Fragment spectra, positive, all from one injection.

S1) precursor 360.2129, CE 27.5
strong (> 25 %): 86.0962 [C5H12N+], 156.1017 [C8H14NO2+], 201.1231 [C9H17N2O3+ loss of C7H13NO3]
medium (5–25 %): 69.0335 [C4H5O+], 69.0699 [C5H9+], 85.0283 [C4H5O2+], 88.0391 [C3H6NO2+], 96.0805 [C6H10N+], 97.0282 [C5H5O2+], 127.0387 [C6H7O3+], 135.0804 [C9H11O+], 141.1020 [C7H13N2O+], 145.0493 [C6H9O4+], 229.1179 [C10H17N2O4+ loss of C6H13NO2]
Assignment: Tentatively Asp-Leu-Ile, CCC(C)C(NC(=O)C(CC(C)C)NC(=O)C(N)CC(=O)O)C(=O)O or a related isomer (C16H29N3O6, [M+H]+). Class: Polypeptides.

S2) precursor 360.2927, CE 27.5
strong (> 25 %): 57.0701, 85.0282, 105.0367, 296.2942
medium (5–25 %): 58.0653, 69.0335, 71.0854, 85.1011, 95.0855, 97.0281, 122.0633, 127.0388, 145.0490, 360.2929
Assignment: By mass alone: 127.0388 C6H7O3+, 97.0281 C5H5O2+, 95.0855 C7H11+, 85.1011 C6H13+, 85.0282 C4H5O2+, 71.0854 C5H11+, 69.0335 C4H5O+, 58.0653 C3H8N+, 57.0701 C4H9+. Candidate ion formulas, none certain: C20H42NO2S+ 0.18.

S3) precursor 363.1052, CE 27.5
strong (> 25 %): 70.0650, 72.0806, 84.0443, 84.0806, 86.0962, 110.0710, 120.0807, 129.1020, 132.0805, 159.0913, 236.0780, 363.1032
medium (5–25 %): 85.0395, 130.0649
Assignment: By mass alone: 159.0913 C10H11N2+, 132.0805 C9H10N+, 130.0649 C9H8N+, 129.1020 C6H13N2O+, 120.0807 C8H10N+, 110.0710 C5H8N3+, 86.0962 C5H12N+, 85.0395 C3H5N2O+, 84.0806 C5H10N+, 84.0443 C4H6NO+, 72.0806 C4H10N+, 70.0650 C4H8N+. Possible markers: 159.0913 (tryptophan immonium), 130.0649 (indole methylene), 120.0807 (phenylalanine immonium).

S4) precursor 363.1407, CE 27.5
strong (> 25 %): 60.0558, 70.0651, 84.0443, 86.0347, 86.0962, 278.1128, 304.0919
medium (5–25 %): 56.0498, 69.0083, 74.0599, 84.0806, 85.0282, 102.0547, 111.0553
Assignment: By mass alone: 111.0553 C5H7N2O+, 102.0547 C4H8NO2+, 86.0962 C5H12N+, 85.0282 C4H5O2+, 84.0806 C5H10N+, 84.0443 C4H6NO+, 74.0599 C3H8NO+, 70.0651 C4H8N+, 69.0083 C2HN2O+, 56.0498 C3H6N+. Possible markers: 86.0962 (leucine or isoleucine immonium), 84.0443 (glutamate or glutamine fragment), 70.0651 (proline immonium). Candidate ion formulas, none certain: C15H19N6O5+ 0.45.

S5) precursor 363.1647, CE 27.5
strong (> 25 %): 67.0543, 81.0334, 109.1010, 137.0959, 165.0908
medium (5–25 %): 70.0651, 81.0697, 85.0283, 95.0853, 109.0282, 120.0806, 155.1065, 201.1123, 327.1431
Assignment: Mass differences fit 2 H2O to 327.1431, C6H10O5 to 201.1123. By mass alone: 155.1065 C9H15O2+, 137.0959 C9H13O+, 120.0806 C8H10N+, 109.1010 C8H13+, 109.0282 C6H5O2+, 95.0853 C7H11+, 85.0283 C4H5O2+, 81.0697 C6H9+, 81.0334 C5H5O+, 70.0651 C4H8N+, 67.0543 C5H7+. Possible markers: 70.0651 (proline immonium).

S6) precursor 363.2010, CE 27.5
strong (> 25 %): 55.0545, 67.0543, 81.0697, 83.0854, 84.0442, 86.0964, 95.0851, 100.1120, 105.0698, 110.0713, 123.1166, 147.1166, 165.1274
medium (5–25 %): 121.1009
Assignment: By mass alone: 165.1274 C11H17O+, 147.1166 C11H15+, 123.1166 C9H15+, 121.1009 C9H13+, 110.0713 C5H8N3+, 105.0698 C8H9+, 100.1120 C6H14N+, 95.0851 C7H11+, 86.0964 C5H12N+, 84.0442 C4H6NO+, 83.0854 C6H11+, 81.0697 C6H9+, 67.0543 C5H7+, 55.0545 C4H7+. Possible markers: 110.0713 (histidine immonium), 86.0964 (leucine or isoleucine immonium), 84.0442 (glutamate or glutamine fragment).

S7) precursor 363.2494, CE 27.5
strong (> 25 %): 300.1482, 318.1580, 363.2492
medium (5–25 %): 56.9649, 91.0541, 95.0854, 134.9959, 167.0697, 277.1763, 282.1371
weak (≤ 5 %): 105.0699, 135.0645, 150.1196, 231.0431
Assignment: By mass alone: 105.0699 C8H9+, 95.0854 C7H11+, 91.0541 C7H7+.

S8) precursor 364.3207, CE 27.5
strong (> 25 %): 57.0701 [C4H9+], 74.0963 [C4H12N+], 89.0595, 364.3203 [C23H42NO2+ precursor]
medium (5–25 %): 55.0544 [C4H7+], 69.0697 [C5H9+], 71.0853 [C5H11+], 81.0697 [C6H9+], 93.0696 [C7H9+], 95.0854 [C7H11+], 151.0969, 165.1272 [C11H17O+ loss of C12H25NO], 266.2470 [C17H32NO+ loss of C6H10O], 291.2316 [C19H31O2+ loss of C4H11N]
Assignment: A weak lead: FA 19:3;O amide of isobutylamine, C23H41NO2, [M+H]+.

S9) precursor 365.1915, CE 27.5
strong (> 25 %): 72.0807 [C4H10N+], 203.1387 [C9H19N2O3+ loss of C6H10O5], 365.1906 [C15H29N2O8+ precursor]
medium (5–25 %): 55.0546 [C4H7+], 59.0492 [C3H7O+], 69.0334 [C4H5O+], 85.0282 [C4H5O2+], 86.0598 [C4H8NO+], 118.0860 [C5H12NO2+], 120.0806 [C8H10N+], 157.1333 [C8H17N2O+], 158.1174 [C8H16NO2+], 185.1286 [C9H17N2O2+ loss of C6H12O6], 203.0524
Assignment: Tentative composition C15H29N2O8+. The call may need more than this one scan.

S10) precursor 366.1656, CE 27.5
strong (> 25 %): 70.0651 [C4H8N+], 72.0807 [C4H10N+], 84.0443 [C4H6NO+], 84.0806 [C5H10N+], 86.0963 [C5H12N+], 102.0548 [C4H8NO2+], 120.0806 [C8H10N+], 166.0860 [C9H12NO2+]
medium (5–25 %): 110.0711 [C5H8N3+], 118.0861 [C5H12NO2+], 129.1021 [C6H13N2O+], 136.0754 [C8H10NO+], 158.1172 [C8H16NO2+], 204.1228 [C9H18NO4+ loss of C8H6N2O2]
Assignment: Likely formula C17H23N3O6 ([M+H]+, ion C17H24N3O6+).
Chance of each structure for C17H23N3O6 [M+H]+: Ala-Phe-Glu, CC(N)C(=O)NC(Cc1ccccc1)C(=O)NC(CCC(=O)O)C(=O)O 0.08 | Ala-Glu-Phe, CC(N)C(=O)NC(CCC(=O)O)C(=O)NC(Cc1ccccc1)C(=O)O 0.06 | other 0.86

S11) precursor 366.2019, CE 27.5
strong (> 25 %): 60.0446 [C2H6NO+], 86.0963 [C5H12N+], 120.0806 [C8H10N+], 173.1282 [C8H17N2O2+ loss of C10H11NO3]
medium (5–25 %): 87.0551 [C3H7N2O+], 95.0853 [C7H11+], 123.1166 [C9H15+], 128.1067 [C7H14NO+], 166.0858 [C9H12NO2+], 201.1233 [C9H17N2O3+ loss of C9H11NO2], 207.1123 [C11H15N2O2+ loss of C7H13NO3]
weak (≤ 5 %): 70.0651 [C4H8N+], 81.0697 [C6H9+], 84.0806 [C5H10N+]
Assignment: Tentatively Ser-Leu-Phe, CC(C)CC(NC(=O)C(N)CO)C(=O)NC(Cc1ccccc1)C(=O)O or a related isomer (C18H27N3O5, [M+H]+). Class: Polypeptides.
Chance of each structure for C18H27N3O5 [M+H]+: Ser-Leu-Phe, CC(C)CC(NC(=O)C(N)CO)C(=O)NC(Cc1ccccc1)C(=O)O 0.26 | Ser-Ile-Phe, CCC(C)C(NC(=O)C(N)CO)C(=O)NC(Cc1ccccc1)C(=O)O 0.07 | other 0.67

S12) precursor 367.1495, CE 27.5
strong (> 25 %): 118.0648 [C8H8N+], 130.0649 [C9H8N+], 144.0805 [C10H10N+], 146.0598 [C9H8NO+], 156.0804 [C11H10N+], 188.0701 [C11H10NO2+ loss of C6H13NO5], 229.0966 [C13H13N2O2+ loss of C4H10O5], 349.1385 [C17H21N2O6+ loss of H2O]
medium (5–25 %): 132.0807 [C9H10N+], 168.0804 [C12H10N+ loss of C5H13NO7], 170.0594 [C11H8NO+ loss of C6H15NO6], 183.0912 [C12H11N2+ loss of C5H12O7], 276.1226 [C15H18NO4+ loss of C2H5NO3], 332.1116 [C17H18NO6+ loss of H2O + NH3]
Assignment: Tentatively Tryptophan 2-C-mannoside, NC(Cc1c(C2OC(CO)C(O)C(O)C2O)[nH]c2ccccc12)C(=O)O (C17H22N2O7, [M+H]+).
Chance of each structure for C17H22N2O7 [M+H]+: Tryptophan 2-C-mannoside, NC(Cc1c(C2OC(CO)C(O)C(O)C2O)[nH]c2ccccc12)C(=O)O 0.53 | 1-beta-D-Glucopyranosyl-L-tryptophan, NC(Cc1cn(C2OC(CO)C(O)C(O)C2O)c2ccccc12)C(=O)O 0.16 | other 0.31

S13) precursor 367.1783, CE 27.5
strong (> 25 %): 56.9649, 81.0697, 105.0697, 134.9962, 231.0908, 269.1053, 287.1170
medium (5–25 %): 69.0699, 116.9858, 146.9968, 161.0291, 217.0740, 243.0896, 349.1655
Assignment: Reads as metal adduct ion.

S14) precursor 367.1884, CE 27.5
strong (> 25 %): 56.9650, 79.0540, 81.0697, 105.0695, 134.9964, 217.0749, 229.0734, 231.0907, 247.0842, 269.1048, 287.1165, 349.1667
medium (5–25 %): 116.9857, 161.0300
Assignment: Reads as metal adduct ion.

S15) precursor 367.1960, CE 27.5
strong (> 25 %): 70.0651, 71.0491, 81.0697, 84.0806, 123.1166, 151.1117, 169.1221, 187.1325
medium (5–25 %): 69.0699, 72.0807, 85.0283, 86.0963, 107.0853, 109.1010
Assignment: Mass differences fit C6H12O6 to 187.1325. By mass alone: 169.1221 C10H17O2+, 151.1117 C10H15O+, 123.1166 C9H15+, 109.1010 C8H13+, 107.0853 C8H11+, 86.0963 C5H12N+, 85.0283 C4H5O2+, 84.0806 C5H10N+, 81.0697 C6H9+, 72.0807 C4H10N+, 71.0491 C4H7O+, 70.0651 C4H8N+, 69.0699 C5H9+. Possible markers: 86.0963 (leucine or isoleucine immonium), 84.0806 (lysine or pipecolate immonium), 70.0651 (proline immonium).

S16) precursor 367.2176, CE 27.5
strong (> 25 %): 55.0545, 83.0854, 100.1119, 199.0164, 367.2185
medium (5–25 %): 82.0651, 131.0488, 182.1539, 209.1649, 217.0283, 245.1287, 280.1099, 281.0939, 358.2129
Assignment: By mass alone: 100.1119 C6H14N+, 83.0854 C6H11+, 82.0651 C5H8N+, 55.0545 C4H7+.

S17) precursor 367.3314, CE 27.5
strong (> 25 %): 72.0443 [C3H6NO+], 336.2889 [C21H38NO2+ loss of CH5N]
medium (5–25 %): 55.0545 [C4H7+], 69.0699 [C5H9+], 71.0855 [C5H11+], 81.0698 [C6H9+], 93.0698 [C7H9+], 95.0854 [C7H11+], 99.0802 [C6H11O+], 107.0853 [C8H11+], 109.0646 [C7H9O+], 165.1272 [C11H17O+], 238.2162 [C15H28NO+ loss of C7H15NO], 291.2320
Assignment: Tentative composition C22H43N2O2+. The call may need more than this one scan.

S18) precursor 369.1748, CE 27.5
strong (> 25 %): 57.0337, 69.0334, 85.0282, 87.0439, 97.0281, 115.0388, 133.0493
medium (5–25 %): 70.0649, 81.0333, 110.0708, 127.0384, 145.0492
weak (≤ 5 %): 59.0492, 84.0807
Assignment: By mass alone: 145.0492 C6H9O4+, 133.0493 C5H9O4+, 127.0384 C6H7O3+, 115.0388 C5H7O3+, 110.0708 C5H8N3+, 97.0281 C5H5O2+, 87.0439 C4H7O2+, 85.0282 C4H5O2+, 81.0333 C5H5O+, 70.0649 C4H8N+, 69.0334 C4H5O+, 57.0337 C3H5O+.

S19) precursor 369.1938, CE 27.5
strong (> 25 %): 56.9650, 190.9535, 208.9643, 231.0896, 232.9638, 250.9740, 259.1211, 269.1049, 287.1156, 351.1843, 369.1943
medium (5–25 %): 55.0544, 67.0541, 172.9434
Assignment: By mass alone: 67.0541 C5H7+, 55.0544 C4H7+.

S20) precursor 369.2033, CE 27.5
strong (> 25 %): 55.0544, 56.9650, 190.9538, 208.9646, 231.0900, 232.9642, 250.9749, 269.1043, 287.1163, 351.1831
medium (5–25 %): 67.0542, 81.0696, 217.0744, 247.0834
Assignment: By mass alone: 81.0696 C6H9+, 67.0542 C5H7+, 55.0544 C4H7+.

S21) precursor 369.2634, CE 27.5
strong (> 25 %): 55.0545 [C4H7+], 57.0337 [C3H5O+], 67.0544 [C5H7+], 69.0698 [C5H9+], 79.0540 [C6H7+], 81.0698 [C6H9+], 91.0540 [C7H7+], 95.0854 [C7H11+], 105.0698 [C8H9+], 190.9528, 208.9641, 232.9645, 250.9745, 369.2631 [C21H37O5+ precursor]
Assignment: Tentative composition C21H37O5+.

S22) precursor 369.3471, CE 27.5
strong (> 25 %): 57.0700 [C4H9+], 103.0864 [C4H11N2O+]
medium (5–25 %): 67.0542 [C5H7+], 69.0699 [C5H9+], 71.0854 [C5H11+], 81.0699 [C6H9+], 92.1028, 95.0853 [C7H11+], 287.3349
Assignment: Likely formula C22H44N2O2 ([M+H]+, ion C22H45N2O2+).

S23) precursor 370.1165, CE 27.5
strong (> 25 %): 58.0654 [C3H8N+], 59.0493 [C3H7O+], 76.0214 [C2H6NS+], 122.0268 [C3H8NO2S+], 162.0580 [C6H12NO2S+], 208.0635 [C7H14NO4S+ loss of C6H10O5]
medium (5–25 %): 58.9951 [C2H3S+], 69.0335 [C4H5O+], 85.0282 [C4H5O2+], 86.9899 [C3H3OS+], 97.0282 [C5H5O2+], 105.0003 [C3H5O2S+], 116.0527 [C5H10NS+], 190.0527 [C7H12NO3S+ loss of C6H12O6]
Assignment: Tentative composition C13H24NO9S+.

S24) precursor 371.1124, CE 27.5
strong (> 25 %): 103.0540 [C8H7+], 131.0491 [C9H7O+], 149.0597 [C9H9O2+], 164.0829 [C10H12O2+•], 179.0337 [C9H7O4+ loss of C11H12O3], 209.0441 [C10H9O5+ loss of C10H10O2], 371.1115 [C20H19O7+ precursor]
medium (5–25 %): 95.0489 [C6H7O+], 105.0696 [C8H9+], 107.0488 [C7H7O+], 123.0438 [C7H7O2+], 149.0229 [C8H5O3+], 163.0751 [C10H11O2+], 207.0283 [C10H7O5+ loss of C10H12O2]
Assignment: Tentatively COc1cc(C2Oc3c(OC)cc4ccc(=O)oc4c3OC2C)ccc1O or a related isomer (C20H18O7, [M+H]+). Class: Coumarinolignans.
Chance of each structure for C20H18O7 [M+H]+: COc1cc(C2Oc3c(OC)cc4ccc(=O)oc4c3OC2C)ccc1O 0.10 | COc1cc(C2Oc3c(c(OC)cc4ccc(=O)oc34)OC2C)ccc1O 0.09 | other 0.81

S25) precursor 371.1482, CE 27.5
strong (> 25 %): 167.0699 [C9H11O3+]
medium (5–25 %): 79.0539 [C6H7+], 85.0282 [C4H5O2+], 105.0699 [C8H9+], 107.0489 [C7H7O+], 123.0437 [C7H7O2+], 129.0699 [C10H9+], 131.0490 [C9H7O+], 133.0647 [C9H9O+], 159.0805 [C11H11O+], 175.0750 [C11H11O2+ loss of C10H12O4], 187.0750 [C12H11O2+ loss of C9H12O4], 249.0902 [C17H13O2+ loss of C4H10O4], 281.1161 [C18H17O3+ loss of C3H6O3]
Assignment: Tentatively Simulanol, COc1cc(C2Oc3c(OC)cc(C=CCO)cc3C2CO)cc(OC)c1O or a related isomer (C21H24O7, [M+H-H2O]+).
Chance of each structure for C21H24O7 [M+H-H2O]+: Simulanol, COc1cc(C2Oc3c(OC)cc(C=CCO)cc3C2CO)cc(OC)c1O 0.38 | other 0.62

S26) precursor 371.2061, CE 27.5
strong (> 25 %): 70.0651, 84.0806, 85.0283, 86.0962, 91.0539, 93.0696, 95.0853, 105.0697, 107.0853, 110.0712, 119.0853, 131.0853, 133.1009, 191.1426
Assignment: Mass differences fit C6H12O6 to 191.1426. By mass alone: 133.1009 C10H13+, 131.0853 C10H11+, 119.0853 C9H11+, 110.0712 C5H8N3+, 107.0853 C8H11+, 105.0697 C8H9+, 95.0853 C7H11+, 93.0696 C7H9+, 91.0539 C7H7+, 86.0962 C5H12N+, 85.0283 C4H5O2+, 84.0806 C5H10N+, 70.0651 C4H8N+. Possible markers: 110.0712 (histidine immonium), 91.0539 (benzyl or tropylium), 86.0962 (leucine or isoleucine immonium).

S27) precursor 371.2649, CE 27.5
strong (> 25 %): 55.0545 [C4H7+], 70.0651 [C4H8N+], 72.0807 [C4H10N+], 84.0806 [C5H10N+], 86.0962 [C5H12N+], 100.0754 [C5H10NO+], 100.1118 [C6H14N+], 111.0438 [C6H7O2+], 182.1536 [C11H20NO+ loss of C7H15N3O3], 209.0440, 210.1485 [C12H20NO2+ loss of C6H15N3O2], 371.2653 [C18H35N4O4+ precursor]
medium (5–25 %): 128.0705 [C6H10NO2+], 354.2381 [C18H32N3O4+ loss of NH3]
Assignment: Likely formula C18H34N4O4 ([M+H]+, ion C18H35N4O4+).
Chance of each structure for C18H34N4O4 [M+H]+: N'-[6-[(6-amino-6-oxohexanoyl)amino]hexyl]hexanediamide, NC(=O)CCCCC(=O)NCCCCCCNC(=O)CCCCC(N)=O 0.50 | other 0.50

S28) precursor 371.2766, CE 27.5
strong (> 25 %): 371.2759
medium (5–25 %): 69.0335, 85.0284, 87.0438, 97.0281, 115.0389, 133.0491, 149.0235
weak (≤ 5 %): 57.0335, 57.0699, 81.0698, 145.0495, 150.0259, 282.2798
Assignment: By mass alone: 145.0495 C6H9O4+, 115.0389 C5H7O3+, 97.0281 C5H5O2+, 87.0438 C4H7O2+, 85.0284 C4H5O2+, 81.0698 C6H9+, 69.0335 C4H5O+, 57.0699 C4H9+, 57.0335 C3H5O+. Candidate ion formulas, none certain: C19H40NaO5+ 0.24.

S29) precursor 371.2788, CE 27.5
strong (> 25 %): 55.0545 [C4H7+], 57.0701 [C4H9+], 67.0542 [C5H7+], 69.0336 [C4H5O+], 81.0696 [C6H9+], 85.0282 [C4H5O2+], 85.1010 [C6H13+], 91.0539 [C7H7+], 93.0696 [C7H9+], 95.0853 [C7H11+], 113.0958 [C7H13O+], 133.1009 [C10H13+], 279.2313 [C18H31O2+ loss of C3H8O3], 353.2686 [C21H37O4+ loss of H2O]
Assignment: A weak lead: MG 18:2;O, C21H38O5, [M+H]+.

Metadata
Study organism: Manihot esculenta
Acquired on: Q Exactive
Title: Reference metabolome of Manihot esculenta, several tissues, redundant spectra removed
